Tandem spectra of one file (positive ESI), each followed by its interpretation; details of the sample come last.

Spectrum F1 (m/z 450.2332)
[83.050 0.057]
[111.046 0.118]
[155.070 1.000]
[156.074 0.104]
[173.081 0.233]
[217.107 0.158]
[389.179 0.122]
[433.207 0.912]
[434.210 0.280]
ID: Likely 1,4,7,14,17,20-hexaoxacyclohexacosane-8,13,21,26-tetrone, O=C1CCCCC(=O)OCCOCCOC(=O)CCCCC(=O)OCCOCCO1 (C20H32O10, [M+NH4]+). Class: Carboxylic acids and derivatives. Estimated probability 0.74. It comes off at 16 s.
Fragment ions: m/z 433.207 C20H33O10+ loss of NH3; m/z 389.179 C18H29O9+ loss of C2H7NO; m/z 217.107 C10H17O5+; m/z 173.081 C8H13O4+; m/z 111.046 C6H7O2+; m/z 83.050 C5H7O+
Candidates for C20H32O10 [M+NH4]+, with the chance of each: 1,4,7,14,17,20-hexaoxacyclohexacosane-8,13,21,26-tetrone, O=C1CCCCC(=O)OCCOCCOC(=O)CCCCC(=O)OCCOCCO1: 0.74; none of these: 0.26

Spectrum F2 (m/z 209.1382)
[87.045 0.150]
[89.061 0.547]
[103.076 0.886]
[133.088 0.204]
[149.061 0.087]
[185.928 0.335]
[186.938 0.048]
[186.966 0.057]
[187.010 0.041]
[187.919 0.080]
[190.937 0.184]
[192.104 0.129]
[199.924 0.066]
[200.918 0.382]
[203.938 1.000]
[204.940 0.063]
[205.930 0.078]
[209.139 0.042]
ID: Composition C9H21O5+; not identified further. Some main peaks are unassigned, so the spectrum may be mixed. It comes off at 16 s.

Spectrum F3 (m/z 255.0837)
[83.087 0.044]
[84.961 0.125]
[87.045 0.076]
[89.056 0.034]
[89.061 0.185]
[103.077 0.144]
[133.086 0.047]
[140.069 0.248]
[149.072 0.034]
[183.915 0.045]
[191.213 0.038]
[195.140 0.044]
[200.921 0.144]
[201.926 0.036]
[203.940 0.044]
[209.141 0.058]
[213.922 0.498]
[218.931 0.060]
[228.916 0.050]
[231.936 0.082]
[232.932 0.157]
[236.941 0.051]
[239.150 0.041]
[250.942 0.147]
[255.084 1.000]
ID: Best ion formula, uncertain: C10H16NaO6+. Another ion of the same compound would help confirm this. It comes off at 16 s.

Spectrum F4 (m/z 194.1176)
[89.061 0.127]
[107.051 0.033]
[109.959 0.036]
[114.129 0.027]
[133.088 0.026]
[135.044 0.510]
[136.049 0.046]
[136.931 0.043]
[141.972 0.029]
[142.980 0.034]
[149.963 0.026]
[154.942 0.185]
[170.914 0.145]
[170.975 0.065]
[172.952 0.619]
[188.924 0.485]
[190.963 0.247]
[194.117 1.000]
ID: Composition C11H16NO2+; not identified further. This scan alone may not settle the call. It comes off at 17 s.

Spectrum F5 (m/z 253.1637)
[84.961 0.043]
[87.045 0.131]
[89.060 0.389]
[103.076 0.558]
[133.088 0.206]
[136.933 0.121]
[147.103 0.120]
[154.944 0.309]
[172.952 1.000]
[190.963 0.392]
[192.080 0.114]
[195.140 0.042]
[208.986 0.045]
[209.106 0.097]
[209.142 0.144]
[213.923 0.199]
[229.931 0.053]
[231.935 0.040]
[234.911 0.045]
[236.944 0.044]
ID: Best ion formula, uncertain: C11H25O6+. Some main peaks are unassigned, so the spectrum may be mixed. It comes off at 17 s.

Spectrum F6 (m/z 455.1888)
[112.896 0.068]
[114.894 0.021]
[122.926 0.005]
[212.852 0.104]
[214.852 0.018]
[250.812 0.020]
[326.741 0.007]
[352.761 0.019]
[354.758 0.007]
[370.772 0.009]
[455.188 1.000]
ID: Composition C20H32NaO10+; not identified further. Another ion of the same compound would help confirm this. It comes off at 18 s.

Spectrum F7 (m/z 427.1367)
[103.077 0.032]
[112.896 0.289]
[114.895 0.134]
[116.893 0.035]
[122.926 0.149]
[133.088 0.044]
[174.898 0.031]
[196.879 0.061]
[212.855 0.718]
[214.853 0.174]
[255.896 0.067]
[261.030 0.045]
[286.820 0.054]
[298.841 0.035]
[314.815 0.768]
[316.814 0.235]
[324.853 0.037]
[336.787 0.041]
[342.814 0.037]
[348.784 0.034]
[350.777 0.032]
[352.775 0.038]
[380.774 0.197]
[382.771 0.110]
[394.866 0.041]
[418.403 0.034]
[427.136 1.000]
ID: Composition C18H28KO9+; not identified further. Another ion of the same compound would help confirm this. Some main peaks are unassigned, so the spectrum may be mixed. It comes off at 18 s.

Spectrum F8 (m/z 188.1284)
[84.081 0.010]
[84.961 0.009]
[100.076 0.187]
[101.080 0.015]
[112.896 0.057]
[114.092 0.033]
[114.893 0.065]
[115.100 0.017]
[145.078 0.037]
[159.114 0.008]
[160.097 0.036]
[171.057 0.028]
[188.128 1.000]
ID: Best ion formula, uncertain: C9H18NO3+. Estimated probability 0.75. It comes off at 19 s.
Fragment ions: m/z 188.128 C9H18NO3+ (precursor); m/z 160.097 C7H14NO3+ loss of C2H4; m/z 114.092 C6H12NO+ loss of C3H6O2; m/z 100.076 C5H10NO+ loss of C4H8O2; m/z 84.081 C5H10N+

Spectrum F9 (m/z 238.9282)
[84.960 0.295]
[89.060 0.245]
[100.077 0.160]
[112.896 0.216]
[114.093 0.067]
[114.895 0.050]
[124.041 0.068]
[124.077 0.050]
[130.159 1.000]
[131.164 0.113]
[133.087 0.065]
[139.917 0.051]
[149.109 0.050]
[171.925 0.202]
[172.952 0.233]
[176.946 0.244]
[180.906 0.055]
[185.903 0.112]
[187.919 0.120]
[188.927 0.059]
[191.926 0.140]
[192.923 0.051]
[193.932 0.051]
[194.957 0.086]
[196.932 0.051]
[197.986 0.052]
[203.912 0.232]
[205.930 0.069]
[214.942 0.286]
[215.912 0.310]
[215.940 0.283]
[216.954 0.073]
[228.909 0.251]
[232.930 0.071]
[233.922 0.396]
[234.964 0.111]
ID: No formula scored well. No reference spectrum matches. It comes off at 19 s.

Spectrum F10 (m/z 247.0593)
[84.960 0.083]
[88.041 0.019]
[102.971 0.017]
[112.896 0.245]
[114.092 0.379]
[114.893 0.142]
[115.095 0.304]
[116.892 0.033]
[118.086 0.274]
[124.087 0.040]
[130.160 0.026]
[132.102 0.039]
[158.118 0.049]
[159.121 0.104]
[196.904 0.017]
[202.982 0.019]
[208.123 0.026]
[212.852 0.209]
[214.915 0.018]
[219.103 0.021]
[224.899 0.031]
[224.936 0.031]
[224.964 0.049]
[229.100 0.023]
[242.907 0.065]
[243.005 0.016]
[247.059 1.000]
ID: Fragments with one fitting formula: 118.086 C5H12NO2+, 88.041 C3H6NO2+. No formula scored well. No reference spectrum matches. It comes off at 20 s.

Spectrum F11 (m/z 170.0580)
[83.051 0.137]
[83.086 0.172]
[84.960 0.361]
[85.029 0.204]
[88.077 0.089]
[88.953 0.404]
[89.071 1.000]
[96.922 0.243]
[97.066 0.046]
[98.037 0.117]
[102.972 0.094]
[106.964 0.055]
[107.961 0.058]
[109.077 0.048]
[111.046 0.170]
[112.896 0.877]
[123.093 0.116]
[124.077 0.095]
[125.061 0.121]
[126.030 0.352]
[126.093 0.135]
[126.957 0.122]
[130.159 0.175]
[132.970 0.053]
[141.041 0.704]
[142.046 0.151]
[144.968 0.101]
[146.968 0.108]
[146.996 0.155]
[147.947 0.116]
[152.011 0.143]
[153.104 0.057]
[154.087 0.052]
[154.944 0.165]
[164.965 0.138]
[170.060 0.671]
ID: Best ion formula, uncertain: C9H9NNaO+. Another ion of the same compound would help confirm this. It comes off at 20 s.

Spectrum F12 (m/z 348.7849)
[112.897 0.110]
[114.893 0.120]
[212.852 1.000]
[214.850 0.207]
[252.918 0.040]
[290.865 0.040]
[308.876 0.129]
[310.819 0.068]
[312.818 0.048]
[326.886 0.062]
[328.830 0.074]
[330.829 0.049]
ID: Reads as inorganic or metal-containing ion. Estimated probability 0.80. It comes off at 20 s.

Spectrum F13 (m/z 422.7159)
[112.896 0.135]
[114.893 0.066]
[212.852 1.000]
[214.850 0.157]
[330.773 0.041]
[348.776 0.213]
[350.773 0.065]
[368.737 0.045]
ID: Reads as inorganic or metal-containing ion. Estimated probability 0.80. It comes off at 20 s.

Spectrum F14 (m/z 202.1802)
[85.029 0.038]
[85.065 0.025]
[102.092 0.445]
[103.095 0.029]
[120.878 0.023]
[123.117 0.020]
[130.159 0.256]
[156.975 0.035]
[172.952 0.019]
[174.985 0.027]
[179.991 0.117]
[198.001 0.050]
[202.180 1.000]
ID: [M+H]+ of C11H23NO2; a weak lead is 4-Hydroxy-1-(2-hydroxyethyl)-2,2,6,6-tetramethylpiperidine, CC1(C)CC(O)CC(C)(C)N1CCO or something close to it. Estimated probability 0.56. It comes off at 21 s.
Fragment ions: m/z 202.180 C11H24NO2+ (precursor); m/z 130.159 C8H20N+ loss of C3H4O2; m/z 123.117 C9H15+ loss of C2H9NO2; m/z 102.092 C5H12NO+; m/z 85.065 C5H9O+; m/z 85.029 C4H5O2+
Candidates for C11H23NO2 [M+H]+, with the chance of each: 4-Hydroxy-1-(2-hydroxyethyl)-2,2,6,6-tetramethylpiperidine, CC1(C)CC(O)CC(C)(C)N1CCO: 0.27; none of these: 0.73

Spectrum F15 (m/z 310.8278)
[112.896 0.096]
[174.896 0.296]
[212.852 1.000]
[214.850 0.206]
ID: Reads as inorganic or metal-containing ion. This scan alone may not settle the call. Estimated probability 0.78. It comes off at 21 s.

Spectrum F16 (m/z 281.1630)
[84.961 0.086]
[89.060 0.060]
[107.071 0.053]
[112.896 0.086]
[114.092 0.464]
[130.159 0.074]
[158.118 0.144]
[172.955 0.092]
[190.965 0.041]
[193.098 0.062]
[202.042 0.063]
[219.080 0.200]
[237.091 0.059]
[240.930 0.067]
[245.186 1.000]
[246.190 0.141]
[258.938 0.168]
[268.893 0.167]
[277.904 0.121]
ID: Precursor loses HCl to 245.186. Fragments with one fitting formula: 130.159 C8H20N+, 107.071 C4H11O3+, 89.060 C4H9O2+. No formula scored well. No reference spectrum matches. It comes off at 22 s.

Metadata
Sample origin: Homo sapiens
Instrument: Q Exactive
Preparation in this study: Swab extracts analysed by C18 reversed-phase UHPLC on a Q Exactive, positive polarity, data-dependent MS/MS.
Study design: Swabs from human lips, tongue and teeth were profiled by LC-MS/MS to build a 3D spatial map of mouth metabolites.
Material: mouth swab
Method: C18 RP-UHPLC, Q Exactive, positive mode
Project: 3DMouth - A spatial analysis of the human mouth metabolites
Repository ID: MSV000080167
